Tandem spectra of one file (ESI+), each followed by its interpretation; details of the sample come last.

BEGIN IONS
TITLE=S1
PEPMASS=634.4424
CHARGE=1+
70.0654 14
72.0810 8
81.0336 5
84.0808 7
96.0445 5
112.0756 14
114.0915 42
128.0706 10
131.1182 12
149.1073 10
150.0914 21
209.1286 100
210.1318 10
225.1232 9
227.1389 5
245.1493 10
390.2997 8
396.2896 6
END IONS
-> By mass alone: 150.0914 C9H12NO+, 149.1073 C9H13N2+, 131.1182 C6H15N2O+, 128.0706 C6H10NO2+, 114.0915 C6H12NO+, 112.0756 C6H10NO+, 96.0445 C5H6NO+, 84.0808 C5H10N+, 81.0336 C5H5O+, 72.0810 C4H10N+, 70.0654 C4H8N+. Ranked ion formulas (unconfirmed): C35H60N3O7+ 0.23. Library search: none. It comes off at 3.6 min.

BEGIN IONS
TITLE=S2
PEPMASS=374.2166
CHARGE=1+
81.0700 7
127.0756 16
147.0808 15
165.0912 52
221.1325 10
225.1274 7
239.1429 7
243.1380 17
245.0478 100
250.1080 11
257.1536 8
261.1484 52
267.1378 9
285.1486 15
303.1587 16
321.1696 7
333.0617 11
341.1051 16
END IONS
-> By mass alone: 127.0756 C7H11O2+, 81.0700 C6H9+. Formula: undetermined. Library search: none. It comes off at 3.4 min.

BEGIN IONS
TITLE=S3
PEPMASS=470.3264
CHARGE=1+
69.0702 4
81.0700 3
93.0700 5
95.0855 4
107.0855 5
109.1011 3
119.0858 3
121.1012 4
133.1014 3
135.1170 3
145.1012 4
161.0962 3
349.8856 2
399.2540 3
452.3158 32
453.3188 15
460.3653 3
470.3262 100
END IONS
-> Ion formula probably C29H44NO4+. Another ion of the same compound would help confirm this. It comes off at 4.1 min.
Annotated peaks: 470.3262 C29H44NO4+ precursor | 452.3158 C29H42NO3+ (loss of H2O) | 399.2540 C25H35O4+ (loss of C4H9N) | 161.0962 C11H13O+ | 145.1012 C11H13+ | 135.1170 C10H15+ | 133.1014 C10H13+ | 121.1012 C9H13+ | 119.0858 C9H11+ | 109.1011 C8H13+ | 107.0855 C8H11+ | 95.0855 C7H11+ | 93.0700 C7H9+ | 81.0700 C6H9+ | 69.0702 C5H9+

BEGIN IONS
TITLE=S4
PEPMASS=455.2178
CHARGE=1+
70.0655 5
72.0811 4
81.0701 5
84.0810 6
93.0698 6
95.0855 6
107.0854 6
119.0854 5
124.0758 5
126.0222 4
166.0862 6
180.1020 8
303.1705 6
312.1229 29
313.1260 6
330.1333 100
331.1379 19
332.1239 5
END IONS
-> Ion formula probably C25H31N2O6+. It comes off at 3.5 min.
Annotated peaks: 330.1333 C18H20NO5+ | 312.1229 C18H18NO4+ | 303.1705 C17H23N2O3+ | 180.1020 C10H14NO2+ | 166.0862 C9H12NO2+ | 124.0758 C7H10NO+ | 119.0854 C9H11+ | 107.0854 C8H11+ | 95.0855 C7H11+ | 93.0698 C7H9+ | 84.0810 C5H10N+ | 81.0701 C6H9+ | 72.0811 C4H10N+ | 70.0655 C4H8N+

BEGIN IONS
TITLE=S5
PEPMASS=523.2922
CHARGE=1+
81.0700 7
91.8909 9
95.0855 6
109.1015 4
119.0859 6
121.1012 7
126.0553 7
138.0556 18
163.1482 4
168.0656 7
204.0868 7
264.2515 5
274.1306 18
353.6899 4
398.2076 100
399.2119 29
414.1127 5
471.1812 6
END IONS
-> By mass alone: 168.0656 C8H10NO3+, 138.0556 C7H8NO2+, 126.0553 C6H8NO2+, 121.1012 C9H13+, 119.0859 C9H11+, 95.0855 C7H11+, 81.0700 C6H9+. Formula: undetermined. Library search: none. It comes off at 4.0 min.

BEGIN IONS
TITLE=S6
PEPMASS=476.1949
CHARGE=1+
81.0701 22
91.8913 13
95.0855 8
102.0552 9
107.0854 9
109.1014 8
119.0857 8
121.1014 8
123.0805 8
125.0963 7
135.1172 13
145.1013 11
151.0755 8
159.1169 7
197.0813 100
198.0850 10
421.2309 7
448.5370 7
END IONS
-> By mass alone: 159.1169 C12H15+, 145.1013 C11H13+, 135.1172 C10H15+, 125.0963 C8H13O+, 123.0805 C8H11O+, 121.1014 C9H13+, 119.0857 C9H11+, 109.1014 C8H13+, 107.0854 C8H11+, 102.0552 C4H8NO2+, 95.0855 C7H11+, 81.0701 C6H9+. Ranked ion formulas (unconfirmed): C23H31N3O6P+ 0.23. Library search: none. It comes off at 4.0 min.

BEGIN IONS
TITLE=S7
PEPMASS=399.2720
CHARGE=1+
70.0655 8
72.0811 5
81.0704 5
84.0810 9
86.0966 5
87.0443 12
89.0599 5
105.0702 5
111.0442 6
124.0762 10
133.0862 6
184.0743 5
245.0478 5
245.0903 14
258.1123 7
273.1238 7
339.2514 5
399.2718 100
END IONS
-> Mass differences fit C2H4O2 to 339.2514. By mass alone: 133.0862 C6H13O3+, 124.0762 C7H10NO+, 111.0442 C6H7O2+, 105.0702 C8H9+, 89.0599 C4H9O2+, 87.0443 C4H7O2+, 86.0966 C5H12N+, 84.0810 C5H10N+, 81.0704 C6H9+, 72.0811 C4H10N+, 70.0655 C4H8N+. Commonly read as 133.0862 (polyethylene glycol unit), 89.0599 (polyethylene glycol unit), 84.0810 (lysine or pipecolate immonium), though other structures fit. Formula: undetermined. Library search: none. It comes off at 3.2 min.

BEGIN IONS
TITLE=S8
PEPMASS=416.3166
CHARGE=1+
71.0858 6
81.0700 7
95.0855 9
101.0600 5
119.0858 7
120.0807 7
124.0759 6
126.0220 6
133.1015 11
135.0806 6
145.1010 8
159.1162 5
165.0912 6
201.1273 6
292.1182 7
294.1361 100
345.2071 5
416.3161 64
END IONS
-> Ion formula probably C26H42NO3+. Much of the strong signal is not assigned to this ion. It comes off at 3.6 min.

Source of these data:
Organism or sample type: Homo sapiens
Acquired on: Q Exactive
Preparation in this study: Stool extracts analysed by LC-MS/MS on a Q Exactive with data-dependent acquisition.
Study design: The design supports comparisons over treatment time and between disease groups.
This injection: time: week 6; clinical group: Crohn's disease; material: feces
Study: Untargeted Metabolomics Samples UCSD
Keywords: untargeted metabolomics, LCMS
Repository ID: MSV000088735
